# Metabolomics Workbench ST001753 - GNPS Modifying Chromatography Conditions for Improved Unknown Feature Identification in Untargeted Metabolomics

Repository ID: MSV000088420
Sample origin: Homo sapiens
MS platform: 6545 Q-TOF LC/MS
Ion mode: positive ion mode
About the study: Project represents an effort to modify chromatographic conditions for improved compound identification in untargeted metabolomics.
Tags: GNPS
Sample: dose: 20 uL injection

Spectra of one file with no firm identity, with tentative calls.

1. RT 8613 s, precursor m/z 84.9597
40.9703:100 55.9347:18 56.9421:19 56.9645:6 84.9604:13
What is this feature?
Likely inorganic or metal-containing ion. (p = 0.80)

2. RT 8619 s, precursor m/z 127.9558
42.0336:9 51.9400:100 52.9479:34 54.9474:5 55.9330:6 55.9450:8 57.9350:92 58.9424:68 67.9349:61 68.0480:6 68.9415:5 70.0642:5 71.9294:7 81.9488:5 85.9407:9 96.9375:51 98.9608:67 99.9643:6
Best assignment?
Likely inorganic or metal-containing ion. (p = 0.80)

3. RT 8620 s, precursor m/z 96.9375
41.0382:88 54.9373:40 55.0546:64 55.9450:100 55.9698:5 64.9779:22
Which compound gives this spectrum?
Likely inorganic or metal-containing ion. (p = 0.80)

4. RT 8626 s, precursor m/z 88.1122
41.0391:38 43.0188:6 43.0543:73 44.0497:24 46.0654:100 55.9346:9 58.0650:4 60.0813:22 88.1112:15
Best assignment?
Ion C5H14N+, likely [M+H]+ of C5H13N; structure open. Likely class: Organonitrogen compounds. (p = 0.89).
Fragment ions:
- m/z 88.1112 C5H14N+ (precursor)
- m/z 60.0813 C3H10N+ loss of C2H4
- m/z 58.0650 C3H8N+ loss of C2H6
- m/z 46.0654 C2H8N+ loss of C3H6
- m/z 44.0497 C2H6N+ loss of C3H8
- m/z 43.0543 C3H7+ loss of C2H7N
- m/z 41.0391 C3H5+ loss of C2H9N
Ranked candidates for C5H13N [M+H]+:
- N-ethylpropan-1-amine, CCCNCC (16%)
- N,N-dimethylpropan-1-amine, CCCN(C)C (8%)
- N-ethylpropan-2-amine, CCNC(C)C (4%)
- methanidyl-methyl-propan-2-ylazanium, [CH2-][NH+](C)C(C)C (3%)
- not listed (69%)

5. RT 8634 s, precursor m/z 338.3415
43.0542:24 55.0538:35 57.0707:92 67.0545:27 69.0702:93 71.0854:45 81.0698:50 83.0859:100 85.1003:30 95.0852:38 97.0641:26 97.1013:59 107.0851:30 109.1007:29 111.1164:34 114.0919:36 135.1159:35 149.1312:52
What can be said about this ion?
Ion C22H44NO+, likely [M+H]+ of C22H43NO; structure open. Likely class: Fatty Acyls. (p = 0.91).
Fragment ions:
- m/z 135.1159 C10H15+
- m/z 114.0919 C6H12NO+
- m/z 111.1164 C8H15+
- m/z 109.1007 C8H13+
- m/z 107.0851 C8H11+
- m/z 97.1013 C7H13+
- m/z 97.0641 C6H9O+
- m/z 95.0852 C7H11+
- m/z 85.1003 C6H13+
- m/z 83.0859 C6H11+
- m/z 81.0698 C6H9+
- m/z 71.0854 C5H11+
- m/z 69.0702 C5H9+
- m/z 67.0545 C5H7+
- m/z 57.0707 C4H9+
- m/z 55.0538 C4H7+
- m/z 43.0542 C3H7+

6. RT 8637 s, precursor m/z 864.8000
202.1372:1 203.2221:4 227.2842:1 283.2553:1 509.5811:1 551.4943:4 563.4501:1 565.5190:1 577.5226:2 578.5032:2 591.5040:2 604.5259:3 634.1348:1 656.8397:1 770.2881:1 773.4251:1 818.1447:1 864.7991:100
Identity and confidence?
Best ion formula, uncertain: C54H106NO6+.

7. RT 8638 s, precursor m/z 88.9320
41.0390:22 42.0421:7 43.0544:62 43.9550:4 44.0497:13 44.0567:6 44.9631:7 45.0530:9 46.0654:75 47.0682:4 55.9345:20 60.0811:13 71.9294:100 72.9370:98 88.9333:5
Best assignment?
Reads as iron adduct ion (FeHO2+). (p = 0.97)

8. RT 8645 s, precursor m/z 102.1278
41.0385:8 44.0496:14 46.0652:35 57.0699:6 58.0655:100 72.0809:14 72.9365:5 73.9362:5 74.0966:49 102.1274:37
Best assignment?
Likely Triethylamine, CCN(CC)CC (C6H15N, [M+H]+). Likely class: Organonitrogen compounds. (p = 0.80).
Fragment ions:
- m/z 102.1274 C6H16N+ (precursor)
- m/z 74.0966 C4H12N+ loss of C2H4
- m/z 72.0809 C4H10N+ loss of C2H6
- m/z 58.0655 C3H8N+ loss of C3H8
- m/z 57.0699 C4H9+ loss of C2H7N
- m/z 46.0652 C2H8N+ loss of C4H8
- m/z 44.0496 C2H6N+ loss of C4H10
- m/z 41.0385 C3H5+ loss of C3H11N
Ranked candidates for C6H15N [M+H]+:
- Triethylamine, CCN(CC)CC (80%)
- not listed (20%)

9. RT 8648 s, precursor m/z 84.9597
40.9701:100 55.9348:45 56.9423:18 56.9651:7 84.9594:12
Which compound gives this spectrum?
Likely inorganic or metal-containing ion. (p = 0.80)

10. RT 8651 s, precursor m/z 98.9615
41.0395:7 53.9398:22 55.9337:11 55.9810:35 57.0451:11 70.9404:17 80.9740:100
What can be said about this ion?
Likely inorganic or metal-containing ion. (p = 0.80)

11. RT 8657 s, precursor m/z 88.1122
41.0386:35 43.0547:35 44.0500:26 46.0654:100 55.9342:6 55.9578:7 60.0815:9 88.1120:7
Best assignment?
Ion C5H14N+, likely [M+H]+ of C5H13N; structure open. Likely class: Organonitrogen compounds. (p = 0.89).
Fragment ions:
- m/z 88.1120 C5H14N+ (precursor)
- m/z 60.0815 C3H10N+ loss of C2H4
- m/z 46.0654 C2H8N+ loss of C3H6
- m/z 44.0500 C2H6N+ loss of C3H8
- m/z 43.0547 C3H7+ loss of C2H7N
- m/z 41.0386 C3H5+ loss of C2H9N
Ranked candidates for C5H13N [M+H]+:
- N-ethylpropan-1-amine, CCCNCC (16%)
- N,N-dimethylpropan-1-amine, CCCN(C)C (8%)
- N-ethylpropan-2-amine, CCNC(C)C (4%)
- methanidyl-methyl-propan-2-ylazanium, [CH2-][NH+](C)C(C)C (3%)
- not listed (69%)

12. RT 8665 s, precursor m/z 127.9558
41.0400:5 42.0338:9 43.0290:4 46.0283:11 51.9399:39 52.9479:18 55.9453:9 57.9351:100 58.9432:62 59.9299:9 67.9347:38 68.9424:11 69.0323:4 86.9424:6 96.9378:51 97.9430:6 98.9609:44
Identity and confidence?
Likely inorganic or metal-containing ion. (p = 0.80)

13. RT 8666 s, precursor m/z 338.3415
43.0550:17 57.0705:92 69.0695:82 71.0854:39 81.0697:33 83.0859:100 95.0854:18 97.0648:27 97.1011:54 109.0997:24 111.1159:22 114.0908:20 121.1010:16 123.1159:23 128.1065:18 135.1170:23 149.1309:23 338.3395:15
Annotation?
Fragments with one fitting formula: 135.1170 C10H15+, 128.1065 C7H14NO+, 121.1010 C9H13+, 114.0908 C6H12NO+, 97.1011 C7H13+, 97.0648 C6H9O+, 95.0854 C7H11+, 83.0859 C6H11+, 81.0697 C6H9+, 71.0854 C5H11+, 69.0695 C5H9+.

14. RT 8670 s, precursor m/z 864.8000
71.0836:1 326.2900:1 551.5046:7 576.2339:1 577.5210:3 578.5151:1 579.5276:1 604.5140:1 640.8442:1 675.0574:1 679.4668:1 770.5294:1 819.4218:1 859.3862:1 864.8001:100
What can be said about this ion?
Ion C54H106NO6+, likely [M+NH4]+ of C54H102O6; structure open.

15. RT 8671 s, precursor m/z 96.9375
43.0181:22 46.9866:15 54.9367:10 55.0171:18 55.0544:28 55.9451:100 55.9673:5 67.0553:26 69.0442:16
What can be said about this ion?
Unassigned.

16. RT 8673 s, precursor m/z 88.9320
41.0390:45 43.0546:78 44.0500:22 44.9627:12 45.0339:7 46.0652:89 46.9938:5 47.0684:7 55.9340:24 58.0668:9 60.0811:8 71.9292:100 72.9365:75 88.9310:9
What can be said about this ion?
Reads as iron adduct ion (FeHO2+). (p = 0.97)

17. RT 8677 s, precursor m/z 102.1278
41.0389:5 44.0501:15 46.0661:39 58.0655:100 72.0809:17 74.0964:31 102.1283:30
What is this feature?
Likely Triethylamine, CCN(CC)CC (C6H15N, [M+H]+). Likely class: Organonitrogen compounds. (p = 0.80).
Fragment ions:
- m/z 102.1283 C6H16N+ (precursor)
- m/z 74.0964 C4H12N+ loss of C2H4
- m/z 72.0809 C4H10N+ loss of C2H6
- m/z 58.0655 C3H8N+ loss of C3H8
- m/z 44.0501 C2H6N+ loss of C4H10
- m/z 41.0389 C3H5+ loss of C3H11N
Ranked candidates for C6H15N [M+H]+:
- Triethylamine, CCN(CC)CC (80%)
- not listed (20%)

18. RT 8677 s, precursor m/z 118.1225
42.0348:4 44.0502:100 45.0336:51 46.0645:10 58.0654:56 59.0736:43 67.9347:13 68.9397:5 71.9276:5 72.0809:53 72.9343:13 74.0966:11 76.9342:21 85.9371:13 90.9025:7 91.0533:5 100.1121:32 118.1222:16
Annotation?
Likely N,N-Diethylethanolamine, CCN(CC)CCO (C6H15NO, [M+H]+). Likely class: Organonitrogen compounds. (p = 0.77).
Fragment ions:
- m/z 118.1222 C6H16NO+ (precursor)
- m/z 100.1121 C6H14N+ loss of H2O
- m/z 74.0966 C4H12N+ loss of C2H4O
- m/z 72.0809 C4H10N+ loss of C2H6O
- m/z 58.0654 C3H8N+ loss of C3H8O
- m/z 46.0645 C2H8N+ loss of C4H8O
- m/z 45.0336 C2H5O+ loss of C4H11N
- m/z 44.0502 C2H6N+ loss of C4H10O
Ranked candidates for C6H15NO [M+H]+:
- N,N-Diethylethanolamine, CCN(CC)CCO (77%)
- not listed (23%)

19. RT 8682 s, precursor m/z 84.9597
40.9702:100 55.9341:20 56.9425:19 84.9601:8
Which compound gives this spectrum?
Likely inorganic or metal-containing ion. (p = 0.80)

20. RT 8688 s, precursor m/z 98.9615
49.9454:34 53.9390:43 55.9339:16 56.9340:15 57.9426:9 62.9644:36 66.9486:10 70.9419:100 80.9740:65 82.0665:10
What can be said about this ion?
Likely inorganic or metal-containing ion. (p = 0.80)

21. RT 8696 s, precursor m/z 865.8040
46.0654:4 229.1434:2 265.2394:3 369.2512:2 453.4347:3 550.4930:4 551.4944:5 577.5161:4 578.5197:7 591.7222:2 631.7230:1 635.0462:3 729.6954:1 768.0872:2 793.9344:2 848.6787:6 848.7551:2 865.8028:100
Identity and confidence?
Composition C54H106NO6+; not identified further. The selected precursor is its M+1 isotope peak.

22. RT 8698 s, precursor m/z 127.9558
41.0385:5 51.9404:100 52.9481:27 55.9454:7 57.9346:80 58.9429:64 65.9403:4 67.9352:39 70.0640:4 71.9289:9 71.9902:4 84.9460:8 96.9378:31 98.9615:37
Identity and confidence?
Likely inorganic or metal-containing ion. (p = 0.80)

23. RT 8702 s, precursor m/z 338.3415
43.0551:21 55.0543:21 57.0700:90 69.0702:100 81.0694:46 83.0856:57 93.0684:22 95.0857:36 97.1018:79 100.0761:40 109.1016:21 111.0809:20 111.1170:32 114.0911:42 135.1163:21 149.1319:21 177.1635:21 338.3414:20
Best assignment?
Ion C22H44NO+, likely [M+H]+ of C22H43NO; structure open. Likely class: Fatty Acyls. (p = 0.90).
Fragment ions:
- m/z 338.3414 C22H44NO+ (precursor)
- m/z 177.1635 C13H21+
- m/z 149.1319 C11H17+
- m/z 135.1163 C10H15+
- m/z 114.0911 C6H12NO+
- m/z 111.1170 C8H15+
- m/z 111.0809 C7H11O+
- m/z 109.1016 C8H13+
- m/z 100.0761 C5H10NO+
- m/z 97.1018 C7H13+
- m/z 95.0857 C7H11+
- m/z 83.0856 C6H11+
- m/z 81.0694 C6H9+
- m/z 69.0702 C5H9+
- m/z 57.0700 C4H9+
- m/z 55.0543 C4H7+
- m/z 43.0551 C3H7+

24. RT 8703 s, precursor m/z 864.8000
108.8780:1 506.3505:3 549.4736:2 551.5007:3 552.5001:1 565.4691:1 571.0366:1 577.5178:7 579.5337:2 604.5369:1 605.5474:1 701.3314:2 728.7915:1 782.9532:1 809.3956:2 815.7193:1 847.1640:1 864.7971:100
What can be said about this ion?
Composition C54H106NO6+; not identified further.

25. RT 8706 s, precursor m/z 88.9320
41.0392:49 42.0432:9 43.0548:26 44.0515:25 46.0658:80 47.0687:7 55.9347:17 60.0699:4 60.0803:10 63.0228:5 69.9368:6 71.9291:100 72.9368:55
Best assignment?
Reads as iron adduct ion (FeHO2+). (p = 0.97)
